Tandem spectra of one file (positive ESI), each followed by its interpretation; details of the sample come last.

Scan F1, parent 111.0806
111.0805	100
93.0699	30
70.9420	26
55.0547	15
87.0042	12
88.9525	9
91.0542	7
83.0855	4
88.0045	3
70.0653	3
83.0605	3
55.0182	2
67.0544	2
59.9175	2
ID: Precursor loses H2O to 93.0699, CO to 83.0855. No confident formula. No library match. Retention 602 s.

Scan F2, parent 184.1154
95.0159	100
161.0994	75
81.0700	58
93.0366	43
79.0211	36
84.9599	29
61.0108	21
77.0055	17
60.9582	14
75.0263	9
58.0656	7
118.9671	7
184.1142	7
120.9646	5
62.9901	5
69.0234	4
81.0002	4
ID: No confident formula. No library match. Retention 608 s.

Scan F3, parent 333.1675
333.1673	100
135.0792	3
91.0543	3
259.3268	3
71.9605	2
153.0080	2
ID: Best ion formula, uncertain: C17H26NaO5+. Another ion of the same compound would help confirm this. Retention 622 s.

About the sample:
Acquired on: Q Exactive
Run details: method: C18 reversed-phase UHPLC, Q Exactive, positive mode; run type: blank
Study: SEED - Rat Cecum
